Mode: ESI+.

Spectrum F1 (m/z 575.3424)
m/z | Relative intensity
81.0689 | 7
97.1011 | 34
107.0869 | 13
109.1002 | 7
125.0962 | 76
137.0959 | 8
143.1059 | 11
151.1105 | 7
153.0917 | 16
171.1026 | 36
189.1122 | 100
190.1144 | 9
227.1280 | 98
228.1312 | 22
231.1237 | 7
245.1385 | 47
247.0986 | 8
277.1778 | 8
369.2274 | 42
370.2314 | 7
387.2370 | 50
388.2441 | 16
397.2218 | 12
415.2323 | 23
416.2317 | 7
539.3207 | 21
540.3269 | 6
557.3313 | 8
Best ion formula, uncertain: C29H51O11+. Retention time: 5.1 min.
Peaks:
- 557.3313: C29H49O10+ (loss of H2O)
- 539.3207: C29H47O9+ (loss of 2 H2O)
- 415.2323: C21H35O8+
- 397.2218: C21H33O7+
- 387.2370: C20H35O7+
- 369.2274: C20H33O6+
- 245.1385: C12H21O5+
- 231.1237: C11H19O5+
- 227.1280: C12H19O4+
- 189.1122: C9H17O4+
- 171.1026: C9H15O3+
- 153.0917: C9H13O2+
- 143.1059: C8H15O2+
- 137.0959: C9H13O+
- 125.0962: C8H13O+
- 109.1002: C8H13+
- 97.1011: C7H13+
- 81.0689: C6H9+

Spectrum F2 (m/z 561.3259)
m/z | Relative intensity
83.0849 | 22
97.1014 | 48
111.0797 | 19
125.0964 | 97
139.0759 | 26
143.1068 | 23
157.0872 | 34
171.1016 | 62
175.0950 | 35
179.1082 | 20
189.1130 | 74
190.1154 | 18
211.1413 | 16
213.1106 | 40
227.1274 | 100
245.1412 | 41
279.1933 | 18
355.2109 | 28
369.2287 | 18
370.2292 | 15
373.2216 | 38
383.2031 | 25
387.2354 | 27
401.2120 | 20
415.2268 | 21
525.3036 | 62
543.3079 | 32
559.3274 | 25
Best ion formula, uncertain: C28H49O11+. Retention time: 5.0 min.
Peaks:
- 525.3036: C28H45O9+ (loss of 2 H2O)
- 387.2354: C20H35O7+
- 373.2216: C19H33O7+
- 369.2287: C20H33O6+
- 355.2109: C19H31O6+
- 227.1274: C12H19O4+
- 189.1130: C9H17O4+
- 171.1016: C9H15O3+
- 143.1068: C8H15O2+
- 139.0759: C8H11O2+
- 125.0964: C8H13O+
- 111.0797: C7H11O+
- 97.1014: C7H13+
- 83.0849: C6H11+

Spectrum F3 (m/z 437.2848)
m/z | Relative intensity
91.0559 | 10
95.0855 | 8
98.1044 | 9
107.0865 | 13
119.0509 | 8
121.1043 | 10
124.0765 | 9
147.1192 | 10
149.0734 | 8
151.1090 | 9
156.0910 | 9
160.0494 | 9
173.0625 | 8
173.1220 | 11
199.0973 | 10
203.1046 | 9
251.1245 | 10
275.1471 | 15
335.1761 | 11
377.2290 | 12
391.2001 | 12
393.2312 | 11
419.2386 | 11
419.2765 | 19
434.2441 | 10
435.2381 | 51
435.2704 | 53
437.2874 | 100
Precursor loses H2O to 419.2765. Low-mass fragments fit 124.0765 C7H10NO+, 107.0865 C8H11+, 95.0855 C7H11+. Retention time: 4.0 min.

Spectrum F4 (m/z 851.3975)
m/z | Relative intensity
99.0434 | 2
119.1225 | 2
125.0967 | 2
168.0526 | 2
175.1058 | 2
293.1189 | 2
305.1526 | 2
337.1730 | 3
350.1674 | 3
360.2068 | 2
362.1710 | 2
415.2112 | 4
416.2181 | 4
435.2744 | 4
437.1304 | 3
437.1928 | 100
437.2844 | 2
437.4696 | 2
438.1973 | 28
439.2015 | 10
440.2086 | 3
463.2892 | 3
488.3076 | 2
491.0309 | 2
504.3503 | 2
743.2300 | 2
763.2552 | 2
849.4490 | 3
Best ion formula, uncertain: C48H60NaO12+. A better scan would help confirm this. Estimated probability 0.77. Retention time: 5.2 min.

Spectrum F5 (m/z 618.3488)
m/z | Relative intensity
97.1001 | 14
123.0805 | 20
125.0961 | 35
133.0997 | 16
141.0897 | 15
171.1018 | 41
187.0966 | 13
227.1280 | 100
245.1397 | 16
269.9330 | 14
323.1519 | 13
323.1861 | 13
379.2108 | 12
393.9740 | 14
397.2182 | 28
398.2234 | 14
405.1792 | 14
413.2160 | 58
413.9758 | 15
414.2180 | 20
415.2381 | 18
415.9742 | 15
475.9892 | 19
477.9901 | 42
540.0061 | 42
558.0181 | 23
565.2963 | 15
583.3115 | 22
Ion C30H52NO12+, likely [M+NH4]+ of C30H48O12; structure open. Retention time: 5.1 min.

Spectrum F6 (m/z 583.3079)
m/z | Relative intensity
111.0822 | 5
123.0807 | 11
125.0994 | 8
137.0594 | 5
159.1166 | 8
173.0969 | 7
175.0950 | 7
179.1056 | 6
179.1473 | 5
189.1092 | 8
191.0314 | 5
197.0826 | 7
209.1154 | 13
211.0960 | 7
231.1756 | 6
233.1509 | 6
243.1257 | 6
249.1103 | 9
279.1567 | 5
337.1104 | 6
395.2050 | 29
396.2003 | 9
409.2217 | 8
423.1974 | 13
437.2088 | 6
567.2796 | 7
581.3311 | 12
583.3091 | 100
Best ion formula, uncertain: C28H48NaO11+. Retention time: 5.0 min.
Peaks:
- 583.3091: C28H48NaO11+ precursor
- 567.2796: C27H44NaO11+ (loss of CH4)
- 423.1974: C20H32NaO8+
- 337.1104: C11H22NaO10+
- 279.1567: C14H24NaO4+
- 249.1103: C12H18NaO4+
- 233.1509: C13H22NaO2+
- 231.1756: C16H23O+
- 211.0960: C11H15O4+
- 209.1154: C10H18NaO3+
- 191.0314: C8H8NaO4+
- 179.1056: C11H15O2+
- 173.0969: C12H13O+
- 159.1166: C12H15+
- 137.0594: C8H9O2+
- 123.0807: C8H11O+

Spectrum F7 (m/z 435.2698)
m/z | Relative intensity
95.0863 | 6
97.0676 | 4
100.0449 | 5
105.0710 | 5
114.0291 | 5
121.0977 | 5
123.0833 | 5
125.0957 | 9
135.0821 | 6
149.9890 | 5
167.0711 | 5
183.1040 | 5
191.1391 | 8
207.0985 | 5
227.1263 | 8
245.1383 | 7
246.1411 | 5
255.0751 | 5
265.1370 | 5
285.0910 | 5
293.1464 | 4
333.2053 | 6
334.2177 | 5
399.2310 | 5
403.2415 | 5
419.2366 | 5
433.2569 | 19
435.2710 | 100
Low-mass fragments fit 105.0710 C8H9+, 95.0863 C7H11+. Retention time: 4.5 min.

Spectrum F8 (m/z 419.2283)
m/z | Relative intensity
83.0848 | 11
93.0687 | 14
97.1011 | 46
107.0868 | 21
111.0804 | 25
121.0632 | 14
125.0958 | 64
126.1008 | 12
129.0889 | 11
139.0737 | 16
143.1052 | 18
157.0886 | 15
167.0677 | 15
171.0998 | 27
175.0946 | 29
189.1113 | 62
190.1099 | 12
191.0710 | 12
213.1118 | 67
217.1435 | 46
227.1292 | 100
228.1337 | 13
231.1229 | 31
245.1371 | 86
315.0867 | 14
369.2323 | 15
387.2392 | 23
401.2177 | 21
Best ion formula, uncertain: C20H35O9+. Retention time: 4.1 min.
Peaks:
- 401.2177: C20H33O8+ (loss of H2O)
- 245.1371: C12H21O5+
- 231.1229: C11H19O5+
- 227.1292: C12H19O4+
- 217.1435: C11H21O4+
- 213.1118: C11H17O4+
- 191.0710: C11H11O3+
- 189.1113: C9H17O4+
- 125.0958: C8H13O+
- 111.0804: C7H11O+
- 97.1011: C7H13+
- 83.0848: C6H11+

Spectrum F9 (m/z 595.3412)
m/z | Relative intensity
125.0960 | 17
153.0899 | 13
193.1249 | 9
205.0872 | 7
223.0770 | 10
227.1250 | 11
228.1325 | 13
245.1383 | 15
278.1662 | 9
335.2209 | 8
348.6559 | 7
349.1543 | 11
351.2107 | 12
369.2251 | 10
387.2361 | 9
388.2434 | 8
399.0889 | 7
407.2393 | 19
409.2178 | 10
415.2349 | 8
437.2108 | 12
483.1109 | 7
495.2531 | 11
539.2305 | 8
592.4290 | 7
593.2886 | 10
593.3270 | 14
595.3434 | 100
Best ion formula, uncertain: C30H52NaO10+. A better scan would help confirm this. Retention time: 5.1 min.

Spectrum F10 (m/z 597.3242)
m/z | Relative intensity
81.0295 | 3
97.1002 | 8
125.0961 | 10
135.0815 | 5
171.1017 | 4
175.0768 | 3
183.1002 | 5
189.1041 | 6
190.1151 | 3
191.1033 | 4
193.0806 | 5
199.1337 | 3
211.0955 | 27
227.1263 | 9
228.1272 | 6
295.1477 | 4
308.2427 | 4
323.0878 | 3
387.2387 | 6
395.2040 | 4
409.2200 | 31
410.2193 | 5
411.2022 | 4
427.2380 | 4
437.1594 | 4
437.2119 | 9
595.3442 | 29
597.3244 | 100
Best ion formula, uncertain: C29H50NaO11+. Retention time: 5.2 min.
Peaks:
- 597.3244: C29H50NaO11+ precursor
- 411.2022: C21H31O8+
- 395.2040: C19H32NaO7+
- 387.2387: C20H35O7+
- 227.1263: C10H20NaO4+
- 199.1337: C11H19O3+
- 191.1033: C10H16NaO2+
- 183.1002: C8H16NaO3+
- 171.1017: C9H15O3+
- 135.0815: C9H11O+
- 125.0961: C8H13O+

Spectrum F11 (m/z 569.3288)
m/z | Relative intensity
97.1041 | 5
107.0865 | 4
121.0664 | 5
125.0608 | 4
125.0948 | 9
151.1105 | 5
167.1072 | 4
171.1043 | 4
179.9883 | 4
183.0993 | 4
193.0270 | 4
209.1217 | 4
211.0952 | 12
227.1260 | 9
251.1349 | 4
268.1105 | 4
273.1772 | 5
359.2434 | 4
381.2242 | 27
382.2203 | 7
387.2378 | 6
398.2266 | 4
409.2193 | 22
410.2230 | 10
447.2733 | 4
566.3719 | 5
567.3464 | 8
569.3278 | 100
Ion C28H50NaO10+, likely [M+Na]+ of C28H50O10; structure open. This ion alone may not settle the call. Estimated probability 0.85. Retention time: 5.0 min.
Peaks:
- 569.3278: C28H50NaO10+ precursor
- 409.2193: C20H34NaO7+
- 381.2242: C19H34NaO6+
- 359.2434: C19H35O6+
- 268.1105: C17H16O3+•
- 227.1260: C10H20NaO4+
- 183.0993: C8H16NaO3+
- 167.1072: C10H15O2+
- 125.0608: C7H9O2+
- 107.0865: C8H11+

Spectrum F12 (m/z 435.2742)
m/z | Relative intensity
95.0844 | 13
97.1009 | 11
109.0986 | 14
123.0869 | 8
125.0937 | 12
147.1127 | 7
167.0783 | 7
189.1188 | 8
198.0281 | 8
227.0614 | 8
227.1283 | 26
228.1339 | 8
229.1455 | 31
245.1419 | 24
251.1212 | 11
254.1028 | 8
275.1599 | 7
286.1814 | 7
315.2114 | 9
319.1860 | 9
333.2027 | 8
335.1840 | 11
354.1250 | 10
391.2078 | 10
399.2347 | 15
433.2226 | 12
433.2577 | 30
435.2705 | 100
Low-mass fragments fit 147.1127 C6H15N2O2+, 97.1009 C7H13+. Retention time: 4.6 min.

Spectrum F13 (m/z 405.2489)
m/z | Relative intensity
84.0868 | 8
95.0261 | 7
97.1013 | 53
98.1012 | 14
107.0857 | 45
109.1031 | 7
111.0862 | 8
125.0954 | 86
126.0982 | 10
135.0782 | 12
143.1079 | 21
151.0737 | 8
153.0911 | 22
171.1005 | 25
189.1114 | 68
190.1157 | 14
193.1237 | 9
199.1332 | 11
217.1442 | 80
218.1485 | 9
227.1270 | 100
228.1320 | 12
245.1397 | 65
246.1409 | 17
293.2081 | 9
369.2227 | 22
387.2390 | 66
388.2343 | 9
Best ion formula, uncertain: C20H37O8+. Retention time: 4.2 min.
Peaks:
- 387.2390: C20H35O7+ (loss of H2O)
- 245.1397: C12H21O5+
- 227.1270: C12H19O4+
- 217.1442: C11H21O4+
- 199.1332: C11H19O3+
- 189.1114: C9H17O4+
- 153.0911: C9H13O2+
- 125.0954: C8H13O+
- 107.0857: C8H11+
- 97.1013: C7H13+

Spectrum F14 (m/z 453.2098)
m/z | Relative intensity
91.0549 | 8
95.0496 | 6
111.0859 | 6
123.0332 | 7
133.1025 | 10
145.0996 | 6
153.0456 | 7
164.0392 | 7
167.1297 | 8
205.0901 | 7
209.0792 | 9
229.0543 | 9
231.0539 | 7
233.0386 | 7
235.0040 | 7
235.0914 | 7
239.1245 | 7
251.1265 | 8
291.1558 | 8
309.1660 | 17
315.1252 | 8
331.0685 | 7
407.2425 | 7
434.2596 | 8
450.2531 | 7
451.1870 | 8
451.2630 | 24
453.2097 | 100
Precursor loses C6H10O5 to 291.1558. Low-mass fragments fit 95.0496 C6H7O+, 91.0549 C7H7+. Commonly read as 91.0549 (benzyl or tropylium), though other structures fit. Retention time: 4.1 min.

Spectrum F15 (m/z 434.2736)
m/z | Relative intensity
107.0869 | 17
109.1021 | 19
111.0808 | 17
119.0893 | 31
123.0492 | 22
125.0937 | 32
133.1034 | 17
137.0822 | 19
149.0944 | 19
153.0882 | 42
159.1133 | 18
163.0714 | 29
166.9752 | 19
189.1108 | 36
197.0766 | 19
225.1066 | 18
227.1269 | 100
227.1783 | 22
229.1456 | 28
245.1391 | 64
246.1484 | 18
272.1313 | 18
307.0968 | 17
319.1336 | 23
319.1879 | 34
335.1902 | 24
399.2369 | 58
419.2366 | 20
Best ion formula, uncertain: C21H40NO8+. This spectrum alone may not be enough to confirm it. Retention time: 4.6 min.

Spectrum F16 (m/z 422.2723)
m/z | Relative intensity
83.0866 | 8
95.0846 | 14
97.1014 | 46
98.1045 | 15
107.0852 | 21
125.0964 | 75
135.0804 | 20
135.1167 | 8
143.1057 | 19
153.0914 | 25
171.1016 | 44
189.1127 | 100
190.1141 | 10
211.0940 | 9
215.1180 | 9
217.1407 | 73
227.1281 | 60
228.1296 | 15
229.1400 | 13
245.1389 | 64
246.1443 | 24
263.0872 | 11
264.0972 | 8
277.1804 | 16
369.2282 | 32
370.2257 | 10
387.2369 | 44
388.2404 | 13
Precursor loses H2O + NH3 to 387.2369. Low-mass fragments fit 135.1167 C10H15+, 107.0852 C8H11+, 97.1014 C7H13+, 83.0866 C6H11+. Retention time: 4.2 min.

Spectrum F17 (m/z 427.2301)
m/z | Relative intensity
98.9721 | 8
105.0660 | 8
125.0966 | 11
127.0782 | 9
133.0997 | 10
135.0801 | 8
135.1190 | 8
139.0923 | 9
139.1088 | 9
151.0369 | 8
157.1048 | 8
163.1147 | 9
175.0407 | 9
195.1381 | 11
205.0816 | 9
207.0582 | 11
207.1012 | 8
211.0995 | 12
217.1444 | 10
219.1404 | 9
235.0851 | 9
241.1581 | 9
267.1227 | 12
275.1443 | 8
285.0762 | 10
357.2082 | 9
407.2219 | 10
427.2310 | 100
Best ion formula, uncertain: C20H36NaO8+. This ion alone may not settle the call. Retention time: 4.1 min.

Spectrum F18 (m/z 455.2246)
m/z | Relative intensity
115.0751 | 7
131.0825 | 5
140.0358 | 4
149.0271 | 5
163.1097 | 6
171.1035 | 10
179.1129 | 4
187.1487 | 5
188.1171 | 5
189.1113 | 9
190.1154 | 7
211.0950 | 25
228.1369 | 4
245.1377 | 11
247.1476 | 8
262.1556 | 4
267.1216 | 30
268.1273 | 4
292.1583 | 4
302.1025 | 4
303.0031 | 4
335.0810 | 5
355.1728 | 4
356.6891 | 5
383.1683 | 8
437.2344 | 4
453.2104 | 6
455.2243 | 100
Best ion formula, uncertain: C21H36NaO9+. Estimated probability 0.57. Retention time: 4.3 min.
Peaks:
- 455.2243: C21H36NaO9+ precursor
- 355.1728: C16H28NaO7+
- 247.1476: C19H19+
- 245.1377: C12H21O5+
- 211.0950: C9H16NaO4+
- 189.1113: C9H17O4+
- 187.1487: C14H19+
- 163.1097: C9H16NaO+
- 115.0751: C6H11O2+

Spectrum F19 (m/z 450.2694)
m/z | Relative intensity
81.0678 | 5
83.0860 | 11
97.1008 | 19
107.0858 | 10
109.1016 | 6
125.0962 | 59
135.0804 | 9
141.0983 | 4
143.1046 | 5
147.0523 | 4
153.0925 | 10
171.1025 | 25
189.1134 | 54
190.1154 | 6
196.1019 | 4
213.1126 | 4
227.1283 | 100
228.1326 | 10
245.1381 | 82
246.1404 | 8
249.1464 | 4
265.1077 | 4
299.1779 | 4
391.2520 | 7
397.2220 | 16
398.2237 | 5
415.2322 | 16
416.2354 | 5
Best ion formula, uncertain: C21H40NO9+. Retention time: 4.3 min.
Peaks:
- 415.2322: C21H35O8+ (loss of H2O + NH3)
- 397.2220: C21H33O7+ (loss of 2 H2O + NH3)
- 245.1381: C12H21O5+
- 227.1283: C12H19O4+
- 213.1126: C11H17O4+
- 189.1134: C9H17O4+
- 171.1025: C9H15O3+
- 135.0804: C9H11O+
- 125.0962: C8H13O+
- 109.1016: C8H13+
- 107.0858: C8H11+
- 97.1008: C7H13+
- 83.0860: C6H11+

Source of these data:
Acquired on: maXis
Run type: blank
Method: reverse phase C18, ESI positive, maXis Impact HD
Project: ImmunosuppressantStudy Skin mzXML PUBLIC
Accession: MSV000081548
